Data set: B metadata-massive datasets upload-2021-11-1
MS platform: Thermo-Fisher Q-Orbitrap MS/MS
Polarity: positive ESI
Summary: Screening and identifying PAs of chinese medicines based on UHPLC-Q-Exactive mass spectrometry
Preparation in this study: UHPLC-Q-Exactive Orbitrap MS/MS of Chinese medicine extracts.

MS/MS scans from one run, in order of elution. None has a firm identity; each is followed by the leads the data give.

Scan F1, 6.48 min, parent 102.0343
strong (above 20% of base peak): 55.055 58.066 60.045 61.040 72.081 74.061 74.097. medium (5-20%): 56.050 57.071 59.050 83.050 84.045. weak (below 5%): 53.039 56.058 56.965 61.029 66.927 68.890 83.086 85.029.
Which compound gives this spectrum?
No confident formula. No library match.

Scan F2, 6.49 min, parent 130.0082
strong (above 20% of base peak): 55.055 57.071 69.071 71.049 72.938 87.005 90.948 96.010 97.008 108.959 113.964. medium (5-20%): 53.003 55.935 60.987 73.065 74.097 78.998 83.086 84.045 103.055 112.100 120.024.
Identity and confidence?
No confident formula. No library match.

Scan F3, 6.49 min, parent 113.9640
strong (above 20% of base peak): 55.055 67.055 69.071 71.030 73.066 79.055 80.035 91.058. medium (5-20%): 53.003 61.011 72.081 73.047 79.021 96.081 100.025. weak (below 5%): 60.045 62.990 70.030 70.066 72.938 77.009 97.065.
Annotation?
No confident formula. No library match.

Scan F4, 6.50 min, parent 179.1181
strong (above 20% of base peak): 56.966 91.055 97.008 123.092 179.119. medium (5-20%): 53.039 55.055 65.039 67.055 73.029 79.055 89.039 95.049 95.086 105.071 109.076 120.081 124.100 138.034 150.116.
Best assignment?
Tentative composition C10H15N2O+. Estimated probability 0.55.
Peak formulas, by exact mass: 53.039 = C4H5+; 55.055 = C4H7+; 65.039 = C5H5+; 67.055 = C5H7+; 79.055 = C6H7+; 89.039 = C7H5+ (C3H10N2O lost); 91.055 = C7H7+ (C3H8N2O lost); 95.049 = C6H7O+ (C4H8N2 lost); 95.086 = C7H11+ (C3H4N2O lost); 105.071 = C8H9+ (C2H6N2O lost); 109.076 = C6H9N2+ (C4H6O lost); 120.081 = C8H10N+ (C2H5NO lost); 123.092 = C7H11N2+ (C3H4O lost); 150.116 = C9H14N2+•; 179.119 = C10H15N2O+ (precursor)

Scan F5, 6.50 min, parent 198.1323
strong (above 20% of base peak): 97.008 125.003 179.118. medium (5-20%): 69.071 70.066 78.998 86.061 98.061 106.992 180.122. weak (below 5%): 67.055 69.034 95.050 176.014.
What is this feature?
No confident formula. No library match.

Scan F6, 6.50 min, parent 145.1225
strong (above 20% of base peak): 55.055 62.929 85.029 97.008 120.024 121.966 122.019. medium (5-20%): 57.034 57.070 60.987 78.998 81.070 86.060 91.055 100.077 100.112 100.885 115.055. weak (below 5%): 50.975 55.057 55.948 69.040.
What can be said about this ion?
The ion is C8H17O2+. Much of the strong signal is not assigned to this ion.

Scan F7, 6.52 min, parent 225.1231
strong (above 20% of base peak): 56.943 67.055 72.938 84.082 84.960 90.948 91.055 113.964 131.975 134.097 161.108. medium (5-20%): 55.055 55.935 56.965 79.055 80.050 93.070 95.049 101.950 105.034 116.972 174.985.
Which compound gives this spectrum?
Losses from the precursor: CH2O2 + H2O to 161.108. Fragments with one fitting formula: 161.108 C10H13N2+, 134.097 C9H12N+, 95.049 C6H7O+, 93.070 C7H9+, 91.055 C7H7+, 80.050 C5H6N+, 79.055 C6H7+, 55.055 C4H7+. No confident formula. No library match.

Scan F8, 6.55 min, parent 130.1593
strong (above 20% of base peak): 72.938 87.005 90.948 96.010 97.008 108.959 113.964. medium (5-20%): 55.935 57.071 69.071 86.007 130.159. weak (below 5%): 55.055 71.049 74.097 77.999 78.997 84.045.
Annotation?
Tentative composition C8H20N+. This spectrum alone may not be enough to confirm it. Much of the strong signal is not assigned to this ion.

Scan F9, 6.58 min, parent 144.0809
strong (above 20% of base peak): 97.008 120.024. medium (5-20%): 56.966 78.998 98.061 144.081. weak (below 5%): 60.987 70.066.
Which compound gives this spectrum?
Tentative composition C10H10N+. This spectrum alone may not be enough to confirm it. Much of the strong signal is not assigned to this ion.

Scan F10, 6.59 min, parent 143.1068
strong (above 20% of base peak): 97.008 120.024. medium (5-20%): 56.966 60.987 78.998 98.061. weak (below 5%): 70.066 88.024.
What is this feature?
Tentative composition C8H15O2+. This spectrum alone may not be enough to confirm it. Much of the strong signal is not assigned to this ion.

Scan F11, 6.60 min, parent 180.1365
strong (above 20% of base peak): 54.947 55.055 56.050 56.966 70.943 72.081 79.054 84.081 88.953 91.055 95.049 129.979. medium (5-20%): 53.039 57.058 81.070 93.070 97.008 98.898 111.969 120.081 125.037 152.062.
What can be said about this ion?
Fragments with one fitting formula: 120.081 C8H10N+, 95.049 C6H7O+, 93.070 C7H9+, 84.081 C5H10N+, 72.081 C4H10N+, 56.050 C3H6N+, 55.055 C4H7+. No confident formula. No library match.

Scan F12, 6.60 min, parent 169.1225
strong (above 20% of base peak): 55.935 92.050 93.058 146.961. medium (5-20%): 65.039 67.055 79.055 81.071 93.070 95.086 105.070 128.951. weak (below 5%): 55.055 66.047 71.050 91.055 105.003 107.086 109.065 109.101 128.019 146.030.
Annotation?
Ion C10H17O2+, likely [M+H]+ of C10H16O2; structure open. Much of the strong signal is not assigned to this ion.

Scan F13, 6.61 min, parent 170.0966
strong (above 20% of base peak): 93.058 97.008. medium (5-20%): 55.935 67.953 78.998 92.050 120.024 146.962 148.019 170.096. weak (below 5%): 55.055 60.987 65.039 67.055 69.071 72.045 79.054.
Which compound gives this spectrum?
The ion is C12H12N+.

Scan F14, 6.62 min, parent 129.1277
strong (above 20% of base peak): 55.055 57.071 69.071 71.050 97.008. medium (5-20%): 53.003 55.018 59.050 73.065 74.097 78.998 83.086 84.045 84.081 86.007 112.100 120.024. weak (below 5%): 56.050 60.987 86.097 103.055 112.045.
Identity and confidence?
Ion C8H17O+, likely [M+H]+ of C8H16O; structure open. Class: Organooxygen compounds. Estimated probability 0.96.
Candidates for C8H16O [M+H]+, with the chance of each: CC(C)=CCCC(C)O (0.15); 2-Ethylhexanal, CCCCC(C=O)CC (0.11); 1-Octen-3-ol, C=CC(O)CCCCC (0.11); 3,5-dimethylhex-1-en-3-ol, C=CC(C)(O)CC(C)C (0.05); not listed (0.58)
Peak formulas, by exact mass: 55.055 = C4H7+ (C4H10O lost); 57.071 = C4H9+ (C4H8O lost); 59.050 = C3H7O+ (C5H10 lost); 69.071 = C5H9+ (C3H8O lost); 71.050 = C4H7O+ (C4H10 lost); 73.065 = C4H9O+ (C4H8 lost); 83.086 = C6H11+ (C2H6O lost)

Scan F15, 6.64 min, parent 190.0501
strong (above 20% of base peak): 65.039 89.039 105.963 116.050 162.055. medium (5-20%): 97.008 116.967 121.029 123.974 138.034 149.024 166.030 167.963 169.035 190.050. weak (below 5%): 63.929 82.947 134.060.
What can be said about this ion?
Ion C10H8NO3+, likely [M+H]+ of C10H7NO3; structure open. Estimated probability 0.95.
Candidates for C10H7NO3 [M+H]+, with the chance of each: Kynurenic acid, O=C(O)c1cc(=O)c2ccccc2[nH]1 (0.17); not listed (0.83)
Peak formulas, by exact mass: 65.039 = C5H5+; 89.039 = C7H5+; 116.050 = C8H6N+ (C2H2O3 lost); 121.029 = C7H5O2+ (C3H3NO lost); 149.024 = C8H5O3+ (C2H3N lost); 162.055 = C9H8NO2+ (CO lost); 190.050 = C10H8NO3+ (precursor)

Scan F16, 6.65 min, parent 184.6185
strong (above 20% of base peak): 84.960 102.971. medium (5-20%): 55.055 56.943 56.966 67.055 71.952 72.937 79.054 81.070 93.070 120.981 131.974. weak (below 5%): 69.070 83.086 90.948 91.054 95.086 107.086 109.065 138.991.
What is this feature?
No confident formula. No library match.

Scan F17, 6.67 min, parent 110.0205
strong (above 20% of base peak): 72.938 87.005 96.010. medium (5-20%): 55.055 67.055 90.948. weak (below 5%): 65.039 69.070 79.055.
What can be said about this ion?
No confident formula. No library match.

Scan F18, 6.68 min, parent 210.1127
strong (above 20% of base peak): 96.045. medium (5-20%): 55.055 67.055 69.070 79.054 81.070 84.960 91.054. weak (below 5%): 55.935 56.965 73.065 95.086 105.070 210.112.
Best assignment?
Tentative composition C11H16NO3+. Estimated probability 0.58.
Candidates for C11H15NO3 [M+H]+, with the chance of each: 6-(4-oxo-1-pyridinyl)hexanoic acid, O=C(O)CCCCCn1ccc(=O)cc1 (0.11); 6-pyridin-3-yloxyhexanoic acid, O=C(O)CCCCCOc1cccnc1 (0.05); not listed (0.84)
Peak formulas, by exact mass: 55.055 = C4H7+; 67.055 = C5H7+; 69.070 = C5H9+; 73.065 = C4H9O+; 79.054 = C6H7+; 81.070 = C6H9+; 91.054 = C7H7+; 96.045 = C5H6NO+

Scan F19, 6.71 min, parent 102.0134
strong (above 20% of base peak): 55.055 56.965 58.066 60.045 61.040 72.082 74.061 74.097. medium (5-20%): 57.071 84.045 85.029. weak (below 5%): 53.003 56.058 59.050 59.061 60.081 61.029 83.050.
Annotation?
No confident formula. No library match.

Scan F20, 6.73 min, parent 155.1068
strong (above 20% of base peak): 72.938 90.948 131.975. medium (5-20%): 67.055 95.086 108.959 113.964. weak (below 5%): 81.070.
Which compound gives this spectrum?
Ion C9H15O2+, likely [M+H]+ of C9H14O2; structure open. Much of the strong signal is not assigned to this ion.

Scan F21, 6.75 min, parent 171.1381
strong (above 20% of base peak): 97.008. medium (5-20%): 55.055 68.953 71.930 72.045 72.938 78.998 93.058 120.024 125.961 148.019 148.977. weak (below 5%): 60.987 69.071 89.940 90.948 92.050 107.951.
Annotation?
Ion C10H19O2+, likely [M+H]+ of C10H18O2; structure open. Much of the strong signal is not assigned to this ion.

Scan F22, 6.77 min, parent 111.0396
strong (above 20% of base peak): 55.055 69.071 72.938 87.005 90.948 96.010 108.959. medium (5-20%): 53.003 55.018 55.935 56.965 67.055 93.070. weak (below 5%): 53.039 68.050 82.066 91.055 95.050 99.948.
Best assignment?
No confident formula. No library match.
